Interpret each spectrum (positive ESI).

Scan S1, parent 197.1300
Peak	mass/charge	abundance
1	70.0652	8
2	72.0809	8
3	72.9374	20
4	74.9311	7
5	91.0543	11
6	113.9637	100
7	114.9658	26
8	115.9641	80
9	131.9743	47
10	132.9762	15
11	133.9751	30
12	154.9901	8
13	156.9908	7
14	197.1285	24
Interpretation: Ion formula probably C13H18Na+. Another ion of the same compound would help confirm this. Much of the strong signal is not assigned to this ion. Retention 357 s.

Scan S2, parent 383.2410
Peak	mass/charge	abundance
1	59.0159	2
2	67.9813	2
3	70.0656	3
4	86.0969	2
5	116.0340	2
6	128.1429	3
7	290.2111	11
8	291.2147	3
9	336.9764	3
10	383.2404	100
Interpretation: Small ions: 128.1429 C8H18N+, 116.0340 C4H6NO3+, 86.0969 C5H12N+, 70.0656 C4H8N+. Commonly read as 86.0969 (leucine or isoleucine immonium), 70.0656 (proline immonium), though other structures fit. No confident formula. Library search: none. Retention 349 s.

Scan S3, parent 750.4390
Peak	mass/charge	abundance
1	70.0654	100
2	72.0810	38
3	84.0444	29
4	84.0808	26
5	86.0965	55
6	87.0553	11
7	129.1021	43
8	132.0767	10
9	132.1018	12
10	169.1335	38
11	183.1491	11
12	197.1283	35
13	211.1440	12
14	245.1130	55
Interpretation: Small ions: 129.1021 C6H13N2O+, 87.0553 C3H7N2O+, 86.0965 C5H12N+, 84.0808 C5H10N+, 84.0444 C4H6NO+, 72.0810 C4H10N+, 70.0654 C4H8N+. Commonly read as 86.0965 (leucine or isoleucine immonium), 84.0808 (lysine or pipecolate immonium), 84.0444 (glutamate or glutamine fragment), though other structures fit. No confident formula. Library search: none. Retention 253 s.

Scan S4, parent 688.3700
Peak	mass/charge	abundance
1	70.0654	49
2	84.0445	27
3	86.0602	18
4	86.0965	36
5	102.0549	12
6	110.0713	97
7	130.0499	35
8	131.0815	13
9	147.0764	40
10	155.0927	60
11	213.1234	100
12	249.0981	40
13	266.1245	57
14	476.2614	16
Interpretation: Small ions: 155.0927 C6H11N4O+, 147.0764 C5H11N2O3+, 131.0815 C5H11N2O2+, 130.0499 C5H8NO3+, 110.0713 C5H8N3+, 102.0549 C4H8NO2+, 86.0965 C5H12N+, 86.0602 C4H8NO+, 84.0445 C4H6NO+, 70.0654 C4H8N+. Commonly read as 110.0713 (histidine immonium), 86.0965 (leucine or isoleucine immonium), 84.0445 (glutamate or glutamine fragment), though other structures fit. No confident formula. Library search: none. Retention 193 s.

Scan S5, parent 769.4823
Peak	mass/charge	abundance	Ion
1	70.0654	17	C4H8N+
2	86.0965	41	C5H12N+
3	116.0706	4	C5H10NO2+
4	127.0866	60	C6H11N2O+
5	128.0902	4
6	155.0815	100	C7H11N2O2+
7	156.0852	9
8	231.1703	4	C11H23N2O3+
9	240.1706	19	C12H22N3O2+
10	268.1653	42	C13H22N3O3+
11	269.1686	8
12	384.2318	3
13	385.2444	33
14	386.2477	4
Interpretation: C36H65N8O10+; most likely C18H32N4O5 as [2M+H]+. No structure assigned. Another ion of the same compound would help confirm this. (p = 0.79). Retention 216 s.

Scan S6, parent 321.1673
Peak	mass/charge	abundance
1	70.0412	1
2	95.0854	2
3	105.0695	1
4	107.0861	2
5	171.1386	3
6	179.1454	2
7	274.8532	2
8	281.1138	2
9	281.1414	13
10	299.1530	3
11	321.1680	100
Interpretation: Ion formula probably C16H26NaO5+. The call may need more than this one scan. Retention 371 s.

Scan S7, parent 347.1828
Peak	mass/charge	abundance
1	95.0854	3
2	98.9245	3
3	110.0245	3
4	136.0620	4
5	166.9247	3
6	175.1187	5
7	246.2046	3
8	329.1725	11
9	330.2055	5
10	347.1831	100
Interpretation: Mass differences fit H2O to 329.1725. Small ions: 136.0620 C5H6N5+, 110.0245 C5H4NO2+, 95.0854 C7H11+. Commonly read as 136.0620 (protonated adenine), though other structures fit. No confident formula. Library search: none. Retention 358 s.

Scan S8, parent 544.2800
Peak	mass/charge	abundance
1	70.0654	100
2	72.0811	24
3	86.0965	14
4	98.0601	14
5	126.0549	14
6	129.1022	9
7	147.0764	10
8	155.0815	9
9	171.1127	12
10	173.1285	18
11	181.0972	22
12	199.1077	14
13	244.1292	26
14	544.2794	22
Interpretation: Small ions: 173.1285 C8H17N2O2+, 155.0815 C7H11N2O2+, 147.0764 C5H11N2O3+, 129.1022 C6H13N2O+, 126.0549 C6H8NO2+, 98.0601 C5H8NO+, 86.0965 C5H12N+, 72.0811 C4H10N+, 70.0654 C4H8N+. Commonly read as 70.0654 (proline immonium), though other structures fit. Formula candidates: C32H38N3O5+ (score 0.14, explains 100%). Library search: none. Retention 220 s.

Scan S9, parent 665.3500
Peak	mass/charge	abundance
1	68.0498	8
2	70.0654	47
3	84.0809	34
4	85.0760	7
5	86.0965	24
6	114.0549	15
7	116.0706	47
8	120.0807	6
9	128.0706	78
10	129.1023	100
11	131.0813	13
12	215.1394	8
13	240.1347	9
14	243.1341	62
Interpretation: Small ions: 131.0813 C5H11N2O2+, 129.1023 C6H13N2O+, 128.0706 C6H10NO2+, 120.0807 C8H10N+, 116.0706 C5H10NO2+, 114.0549 C5H8NO2+, 86.0965 C5H12N+, 85.0760 C4H9N2+, 84.0809 C5H10N+, 70.0654 C4H8N+, 68.0498 C4H6N+. Commonly read as 86.0965 (leucine or isoleucine immonium), 84.0809 (lysine or pipecolate immonium), 70.0654 (proline immonium), though other structures fit. Formula candidates: C30H53N2O14+ (score 0.45, explains 98%). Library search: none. Retention 194 s.

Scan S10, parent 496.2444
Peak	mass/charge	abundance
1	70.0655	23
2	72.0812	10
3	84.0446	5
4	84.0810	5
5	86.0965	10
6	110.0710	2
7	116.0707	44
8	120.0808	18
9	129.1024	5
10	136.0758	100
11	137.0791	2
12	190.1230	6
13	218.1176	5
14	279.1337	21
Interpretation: Small ions: 136.0758 C8H10NO+, 129.1024 C6H13N2O+, 120.0808 C8H10N+, 116.0707 C5H10NO2+, 86.0965 C5H12N+, 84.0446 C4H6NO+, 72.0812 C4H10N+, 70.0655 C4H8N+. Commonly read as 136.0758 (tyrosine immonium), 120.0808 (phenylalanine immonium), 70.0655 (proline immonium), though other structures fit. Formula candidates: C27H34N3O6+ (score 0.39, explains 96%). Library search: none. Retention 311 s.

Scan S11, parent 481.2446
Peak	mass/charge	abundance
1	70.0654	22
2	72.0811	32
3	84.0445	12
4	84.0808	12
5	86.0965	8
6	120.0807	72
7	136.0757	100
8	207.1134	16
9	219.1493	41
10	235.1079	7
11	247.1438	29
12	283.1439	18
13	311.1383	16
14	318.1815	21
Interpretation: Small ions: 136.0757 C8H10NO+, 120.0807 C8H10N+, 86.0965 C5H12N+, 84.0808 C5H10N+, 84.0445 C4H6NO+, 72.0811 C4H10N+, 70.0654 C4H8N+. Commonly read as 136.0757 (tyrosine immonium), 120.0807 (phenylalanine immonium), 70.0654 (proline immonium), though other structures fit. Formula candidates: C26H33N4O5+ (score 0.17, explains 97%). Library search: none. Retention 342 s.

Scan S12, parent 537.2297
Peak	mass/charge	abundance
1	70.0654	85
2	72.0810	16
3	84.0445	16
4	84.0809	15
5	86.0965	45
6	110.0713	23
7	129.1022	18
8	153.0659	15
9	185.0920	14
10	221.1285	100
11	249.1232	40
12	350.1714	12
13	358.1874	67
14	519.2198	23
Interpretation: Mass differences fit H2O to 519.2198. Small ions: 153.0659 C7H9N2O2+, 129.1022 C6H13N2O+, 110.0713 C5H8N3+, 86.0965 C5H12N+, 84.0809 C5H10N+, 84.0445 C4H6NO+, 72.0810 C4H10N+, 70.0654 C4H8N+. Commonly read as 110.0713 (histidine immonium), 86.0965 (leucine or isoleucine immonium), 84.0445 (glutamate or glutamine fragment), though other structures fit. Formula candidates: C23H33N6O9+ (score 0.15, explains 100%). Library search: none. Retention 222 s.

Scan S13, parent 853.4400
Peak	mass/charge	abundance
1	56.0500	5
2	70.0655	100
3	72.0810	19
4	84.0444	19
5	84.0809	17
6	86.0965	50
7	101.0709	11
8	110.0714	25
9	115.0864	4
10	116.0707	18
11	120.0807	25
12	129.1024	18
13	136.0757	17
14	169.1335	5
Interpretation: Small ions: 136.0757 C8H10NO+, 129.1024 C6H13N2O+, 120.0807 C8H10N+, 116.0707 C5H10NO2+, 110.0714 C5H8N3+, 101.0709 C4H9N2O+, 86.0965 C5H12N+, 84.0809 C5H10N+, 84.0444 C4H6NO+, 72.0810 C4H10N+, 70.0655 C4H8N+, 56.0500 C3H6N+. Commonly read as 136.0757 (tyrosine immonium), 120.0807 (phenylalanine immonium), 110.0714 (histidine immonium), though other structures fit. No confident formula. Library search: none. Retention 338 s.

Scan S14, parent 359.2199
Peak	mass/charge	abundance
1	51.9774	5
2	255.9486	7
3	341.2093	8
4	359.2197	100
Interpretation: Ion formula probably C20H32NaO4+. Retention 371 s.

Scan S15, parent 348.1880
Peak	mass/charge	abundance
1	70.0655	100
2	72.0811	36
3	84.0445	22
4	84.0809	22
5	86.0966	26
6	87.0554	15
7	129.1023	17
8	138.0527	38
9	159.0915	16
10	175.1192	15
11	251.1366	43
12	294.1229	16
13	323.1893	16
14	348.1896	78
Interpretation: Small ions: 129.1023 C6H13N2O+, 87.0554 C3H7N2O+, 86.0966 C5H12N+, 84.0809 C5H10N+, 84.0445 C4H6NO+, 72.0811 C4H10N+, 70.0655 C4H8N+. Commonly read as 86.0966 (leucine or isoleucine immonium), 84.0809 (lysine or pipecolate immonium), 84.0445 (glutamate or glutamine fragment), though other structures fit. No confident formula. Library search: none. Retention 194 s.

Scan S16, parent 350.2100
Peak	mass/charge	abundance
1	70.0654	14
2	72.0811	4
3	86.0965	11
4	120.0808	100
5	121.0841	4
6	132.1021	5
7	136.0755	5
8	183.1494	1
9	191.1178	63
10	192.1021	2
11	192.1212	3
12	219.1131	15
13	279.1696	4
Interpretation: Small ions: 132.1021 C6H14NO2+, 120.0808 C8H10N+, 86.0965 C5H12N+, 70.0654 C4H8N+. Commonly read as 120.0808 (phenylalanine immonium), though other structures fit. No confident formula. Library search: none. Retention 250 s.

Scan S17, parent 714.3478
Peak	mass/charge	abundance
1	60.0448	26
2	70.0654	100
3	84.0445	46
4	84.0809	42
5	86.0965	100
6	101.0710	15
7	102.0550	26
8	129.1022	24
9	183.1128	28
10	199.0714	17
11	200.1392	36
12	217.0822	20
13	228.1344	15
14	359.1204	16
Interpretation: Small ions: 129.1022 C6H13N2O+, 102.0550 C4H8NO2+, 101.0710 C4H9N2O+, 86.0965 C5H12N+, 84.0809 C5H10N+, 84.0445 C4H6NO+, 70.0654 C4H8N+, 60.0448 C2H6NO+. Commonly read as 86.0965 (leucine or isoleucine immonium), 84.0809 (lysine or pipecolate immonium), 84.0445 (glutamate or glutamine fragment), though other structures fit. No confident formula. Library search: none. Retention 256 s.

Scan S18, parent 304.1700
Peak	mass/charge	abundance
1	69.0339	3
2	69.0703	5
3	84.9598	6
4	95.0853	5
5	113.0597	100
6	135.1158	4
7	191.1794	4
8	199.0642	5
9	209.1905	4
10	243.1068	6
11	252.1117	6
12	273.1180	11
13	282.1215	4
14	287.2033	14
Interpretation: Small ions: 113.0597 C6H9O2+, 95.0853 C7H11+. No confident formula. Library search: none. Retention 364 s.

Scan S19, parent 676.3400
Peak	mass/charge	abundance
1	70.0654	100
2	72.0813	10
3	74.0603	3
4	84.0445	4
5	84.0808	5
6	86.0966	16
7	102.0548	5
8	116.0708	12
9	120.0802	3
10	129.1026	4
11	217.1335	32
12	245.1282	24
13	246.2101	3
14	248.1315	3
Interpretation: Small ions: 116.0708 C5H10NO2+, 102.0548 C4H8NO2+, 86.0966 C5H12N+, 72.0813 C4H10N+, 70.0654 C4H8N+. Commonly read as 86.0966 (leucine or isoleucine immonium), 70.0654 (proline immonium), though other structures fit. No confident formula. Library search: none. Retention 359 s.

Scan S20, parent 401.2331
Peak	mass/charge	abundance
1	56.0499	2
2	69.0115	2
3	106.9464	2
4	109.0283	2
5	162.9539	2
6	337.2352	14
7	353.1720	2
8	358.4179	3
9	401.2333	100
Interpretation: Small ions: 109.0283 C6H5O2+, 56.0499 C3H6N+. No confident formula. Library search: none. Retention 368 s.

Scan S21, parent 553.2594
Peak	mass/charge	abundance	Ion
1	70.0654	38	C4H8N+
2	84.0808	32	C5H10N+
3	86.0964	11	C5H12N+
4	110.0713	9	C5H8N3+
5	120.0807	22	C8H10N+
6	129.1021	100	C6H13N2O+
7	183.1495	10	C10H19N2O+
8	222.1236	11	C11H16N3O2+
9	240.1339	33	C11H18N3O3+
10	335.2043	16
11	407.1899	20
12	424.2156	24	C17H31N5NaO6+
13	440.2851	12	C21H38N5O5+
14	553.2596	43	C22H38N6NaO9+ precursor
Interpretation: C22H38N6NaO9+; most likely C22H38N6O9 as [M+Na]+. No structure assigned. Another ion of the same compound would help confirm this. (p = 0.71). Retention 190 s.

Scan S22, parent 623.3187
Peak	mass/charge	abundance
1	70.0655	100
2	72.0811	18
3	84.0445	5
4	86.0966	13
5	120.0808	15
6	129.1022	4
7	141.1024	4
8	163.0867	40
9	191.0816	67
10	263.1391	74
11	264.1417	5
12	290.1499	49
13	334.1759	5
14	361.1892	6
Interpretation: Small ions: 120.0808 C8H10N+, 86.0966 C5H12N+, 84.0445 C4H6NO+, 72.0811 C4H10N+, 70.0655 C4H8N+. Commonly read as 70.0655 (proline immonium), though other structures fit. No confident formula. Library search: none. Retention 309 s.

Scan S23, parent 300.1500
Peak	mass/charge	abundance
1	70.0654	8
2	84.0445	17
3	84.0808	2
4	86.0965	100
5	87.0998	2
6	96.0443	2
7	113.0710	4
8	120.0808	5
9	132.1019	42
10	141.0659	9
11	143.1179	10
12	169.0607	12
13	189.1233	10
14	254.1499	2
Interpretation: Small ions: 143.1179 C7H15N2O+, 141.0659 C6H9N2O2+, 86.0965 C5H12N+, 84.0445 C4H6NO+, 70.0654 C4H8N+. Commonly read as 86.0965 (leucine or isoleucine immonium), 84.0445 (glutamate or glutamine fragment), though other structures fit. No confident formula. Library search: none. Retention 208 s.

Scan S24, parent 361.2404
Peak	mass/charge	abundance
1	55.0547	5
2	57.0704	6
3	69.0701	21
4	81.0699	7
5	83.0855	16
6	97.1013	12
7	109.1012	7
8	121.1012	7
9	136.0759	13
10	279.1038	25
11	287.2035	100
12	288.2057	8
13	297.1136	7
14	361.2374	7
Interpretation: Small ions: 136.0759 C8H10NO+, 121.1012 C9H13+, 109.1012 C8H13+, 97.1013 C7H13+, 83.0855 C6H11+, 81.0699 C6H9+, 69.0701 C5H9+, 57.0704 C4H9+, 55.0547 C4H7+. Formula candidates: C19H37O4S+ (score 0.12, explains 71%). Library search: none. Retention 368 s.

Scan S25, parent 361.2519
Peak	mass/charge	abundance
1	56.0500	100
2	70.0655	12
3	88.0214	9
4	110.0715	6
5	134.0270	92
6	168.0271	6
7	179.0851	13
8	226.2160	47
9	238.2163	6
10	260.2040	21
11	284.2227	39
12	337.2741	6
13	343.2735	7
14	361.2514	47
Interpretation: Small ions: 70.0655 C4H8N+, 56.0500 C3H6N+. Formula candidates: C18H37N2O3S+ (score 0.37, explains 84%). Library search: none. Retention 353 s.

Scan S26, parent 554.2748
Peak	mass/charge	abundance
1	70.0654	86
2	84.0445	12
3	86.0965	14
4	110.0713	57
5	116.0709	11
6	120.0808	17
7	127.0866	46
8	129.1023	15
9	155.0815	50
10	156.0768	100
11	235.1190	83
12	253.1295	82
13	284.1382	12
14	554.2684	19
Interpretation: Small ions: 156.0768 C6H10N3O2+, 155.0815 C7H11N2O2+, 129.1023 C6H13N2O+, 127.0866 C6H11N2O+, 120.0808 C8H10N+, 116.0709 C5H10NO2+, 110.0713 C5H8N3+, 86.0965 C5H12N+, 84.0445 C4H6NO+, 70.0654 C4H8N+. Commonly read as 120.0808 (phenylalanine immonium), 110.0713 (histidine immonium), 70.0654 (proline immonium), though other structures fit. No confident formula. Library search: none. Retention 196 s.

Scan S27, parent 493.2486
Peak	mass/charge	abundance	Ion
1	70.0654	40	C4H8N+
2	72.0810	100	C4H10N+
3	86.0965	59	C5H12N+
4	104.0528	24	C4H10NS+
5	136.0758	91	C8H10NO+
6	171.1496	31	C9H19N2O+
7	199.1440	45	C10H19N2O2+
8	203.1213	46	C9H19N2OS+
9	219.1134	34	C12H15N2O2+
10	231.1163	30
11	235.1434	24	C13H19N2O2+
12	263.1393	21	C14H19N2O3+
13	267.1155	31	C13H19N2O2S+
14	295.1103	31	C14H19N2O3S+
Interpretation: Ion formula probably C24H37N4O5S+. (p = 0.55). Retention 345 s.

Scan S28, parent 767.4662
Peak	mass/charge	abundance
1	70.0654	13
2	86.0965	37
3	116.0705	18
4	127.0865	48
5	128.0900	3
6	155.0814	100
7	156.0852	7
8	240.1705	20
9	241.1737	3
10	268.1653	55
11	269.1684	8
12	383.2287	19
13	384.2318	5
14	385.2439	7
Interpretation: Small ions: 155.0814 C7H11N2O2+, 127.0865 C6H11N2O+, 116.0705 C5H10NO2+, 86.0965 C5H12N+, 70.0654 C4H8N+. Commonly read as 86.0965 (leucine or isoleucine immonium), though other structures fit. No confident formula. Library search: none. Retention 217 s.

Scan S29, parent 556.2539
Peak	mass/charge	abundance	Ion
1	60.9695	6
2	64.0624	6
3	70.0654	36	C4H8N+
4	84.0808	13	C5H10N+
5	86.0964	8	C5H12N+
6	98.9521	6
7	110.0706	8	C5H8N3+
8	140.0708	8	C7H10NO2+
9	156.0765	7	C6H10N3O2+
10	279.0928	100	C20H11N2+
11	479.4272	8
12	556.2529	79	C29H35N5NaO5+ precursor
Interpretation: C29H35N5NaO5+; most likely C29H35N5O5 as [M+Na]+. No structure assigned. Likely class: Carboxylic acids and derivatives. Another ion of the same compound would help confirm this. (p = 0.85). Retention 355 s.

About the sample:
Organism: Escherichia coli
Acquired on: Q Exactive
Preparation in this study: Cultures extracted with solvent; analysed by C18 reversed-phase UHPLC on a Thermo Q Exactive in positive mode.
Method: C18 RP-UHPLC positive, Q Exactive
Study: cheese cultures - Jan 2018
Keywords: cheese, bacteria, fungi, untargeted
